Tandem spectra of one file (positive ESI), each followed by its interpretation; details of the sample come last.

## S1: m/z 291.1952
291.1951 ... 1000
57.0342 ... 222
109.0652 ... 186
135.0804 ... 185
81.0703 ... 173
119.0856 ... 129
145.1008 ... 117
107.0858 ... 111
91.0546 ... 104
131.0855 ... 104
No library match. No confident formula. Low-mass fragments fit 135.0804 C9H11O+, 131.0855 C10H11+, 119.0856 C9H11+, 109.0652 C7H9O+, 107.0858 C8H11+, 91.0546 C7H7+, 81.0703 C6H9+. Commonly read as 91.0546 (benzyl or tropylium), though other structures fit. It comes off at 4.9 min.

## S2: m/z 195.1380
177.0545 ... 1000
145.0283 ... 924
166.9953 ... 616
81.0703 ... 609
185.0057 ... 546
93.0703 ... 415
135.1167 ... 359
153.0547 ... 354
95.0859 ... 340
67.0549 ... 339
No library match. No confident formula. Low-mass fragments fit 135.1167 C10H15+, 95.0859 C7H11+, 93.0703 C7H9+, 81.0703 C6H9+, 67.0549 C5H7+. It comes off at 5.0 min.

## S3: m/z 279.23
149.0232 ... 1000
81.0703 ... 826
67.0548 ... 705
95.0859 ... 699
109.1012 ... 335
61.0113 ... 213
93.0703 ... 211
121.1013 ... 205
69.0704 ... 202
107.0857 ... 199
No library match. No confident formula. Low-mass fragments fit 109.1012 C8H13+, 69.0704 C5H9+, 67.0548 C5H7+. It comes off at 5.0 min.

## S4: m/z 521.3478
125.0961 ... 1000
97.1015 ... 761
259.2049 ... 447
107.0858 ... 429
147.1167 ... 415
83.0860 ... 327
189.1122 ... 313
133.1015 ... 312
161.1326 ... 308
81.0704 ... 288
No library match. No confident formula. Low-mass fragments fit 161.1326 C12H17+, 147.1167 C11H15+, 133.1015 C10H13+, 125.0961 C8H13O+, 107.0858 C8H11+, 97.1015 C7H13+, 83.0860 C6H11+, 81.0704 C6H9+. It comes off at 5.0 min.

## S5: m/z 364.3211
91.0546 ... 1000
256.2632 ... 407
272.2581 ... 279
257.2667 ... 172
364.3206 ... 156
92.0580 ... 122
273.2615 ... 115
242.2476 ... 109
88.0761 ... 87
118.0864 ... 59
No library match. No confident formula. Low-mass fragments fit 118.0864 C5H12NO2+, 91.0546 C7H7+, 88.0761 C4H10NO+. Commonly read as 91.0546 (benzyl or tropylium), though other structures fit. It comes off at 5.0 min.

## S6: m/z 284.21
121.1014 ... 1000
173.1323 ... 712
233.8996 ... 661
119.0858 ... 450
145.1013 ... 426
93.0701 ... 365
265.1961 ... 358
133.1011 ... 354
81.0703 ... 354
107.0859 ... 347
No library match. No confident formula. Low-mass fragments fit 173.1323 C13H17+, 145.1013 C11H13+, 133.1011 C10H13+, 119.0858 C9H11+, 107.0859 C8H11+, 93.0701 C7H9+, 81.0703 C6H9+. It comes off at 5.0 min.

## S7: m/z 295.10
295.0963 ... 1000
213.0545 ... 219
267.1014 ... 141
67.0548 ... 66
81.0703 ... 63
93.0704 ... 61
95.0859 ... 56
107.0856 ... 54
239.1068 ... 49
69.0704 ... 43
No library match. No confident formula. Low-mass fragments fit 107.0856 C8H11+, 95.0859 C7H11+, 93.0704 C7H9+, 81.0703 C6H9+, 69.0704 C5H9+, 67.0548 C5H7+. It comes off at 5.0 min.

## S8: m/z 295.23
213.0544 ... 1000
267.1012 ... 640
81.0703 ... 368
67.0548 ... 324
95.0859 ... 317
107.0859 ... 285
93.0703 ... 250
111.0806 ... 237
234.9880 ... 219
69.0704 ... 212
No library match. No confident formula. Low-mass fragments fit 95.0859 C7H11+, 93.0703 C7H9+, 81.0703 C6H9+, 69.0704 C5H9+, 67.0548 C5H7+. It comes off at 5.0 min.

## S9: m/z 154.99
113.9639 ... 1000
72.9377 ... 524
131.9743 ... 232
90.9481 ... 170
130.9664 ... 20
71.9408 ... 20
Likely inorganic or metal-containing ion. (p = 0.80). It comes off at 5.0 min.

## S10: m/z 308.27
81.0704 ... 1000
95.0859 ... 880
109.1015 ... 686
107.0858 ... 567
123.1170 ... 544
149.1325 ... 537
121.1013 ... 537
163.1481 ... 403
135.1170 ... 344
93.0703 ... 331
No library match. No confident formula. Low-mass fragments fit 163.1481 C12H19+, 149.1325 C11H17+, 135.1170 C10H15+, 123.1170 C9H15+, 109.1015 C8H13+, 107.0858 C8H11+, 95.0859 C7H11+, 93.0703 C7H9+, 81.0704 C6H9+. It comes off at 5.1 min.

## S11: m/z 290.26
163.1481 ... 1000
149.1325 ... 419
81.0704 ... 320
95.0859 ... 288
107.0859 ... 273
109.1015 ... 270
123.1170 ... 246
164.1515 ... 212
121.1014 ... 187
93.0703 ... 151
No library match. No confident formula. Low-mass fragments fit 163.1481 C12H19+, 149.1325 C11H17+, 123.1170 C9H15+, 109.1015 C8H13+, 107.0859 C8H11+, 95.0859 C7H11+, 93.0703 C7H9+, 81.0704 C6H9+. It comes off at 5.1 min.

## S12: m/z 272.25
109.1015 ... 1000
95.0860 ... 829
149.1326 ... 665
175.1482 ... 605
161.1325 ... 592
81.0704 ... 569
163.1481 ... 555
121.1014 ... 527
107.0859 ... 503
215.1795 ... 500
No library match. No confident formula. It comes off at 5.1 min.

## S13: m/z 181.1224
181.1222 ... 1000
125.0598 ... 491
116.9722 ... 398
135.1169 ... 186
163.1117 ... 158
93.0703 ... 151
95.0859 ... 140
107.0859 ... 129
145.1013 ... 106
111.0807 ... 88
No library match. No confident formula. Low-mass fragments fit 163.1117 C11H15O+, 135.1169 C10H15+, 125.0598 C7H9O2+, 111.0807 C7H11O+, 107.0859 C8H11+, 95.0859 C7H11+, 93.0703 C7H9+. It comes off at 5.1 min.

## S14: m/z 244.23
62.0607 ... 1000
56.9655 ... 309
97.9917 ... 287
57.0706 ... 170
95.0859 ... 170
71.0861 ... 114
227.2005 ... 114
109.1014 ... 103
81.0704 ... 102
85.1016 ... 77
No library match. No confident formula. It comes off at 5.1 min.

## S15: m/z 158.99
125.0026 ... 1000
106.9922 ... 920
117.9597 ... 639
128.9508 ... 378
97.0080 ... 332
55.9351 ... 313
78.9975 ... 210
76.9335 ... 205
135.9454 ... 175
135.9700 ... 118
Likely inorganic or metal-containing ion. (p = 0.80). It comes off at 5.1 min.

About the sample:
Source: Euphorbiaceae
MS platform: Q-Exactive Plus
Preparation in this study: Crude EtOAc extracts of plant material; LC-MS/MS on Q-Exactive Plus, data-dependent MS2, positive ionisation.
Extract: ethyl acetate
Material: plant crude extract
Method: Q-Exactive Plus, ddMS2, positive mode
Setting: New Caledonia
Dataset: New Caledonian Euphorbiaceae part2
Repository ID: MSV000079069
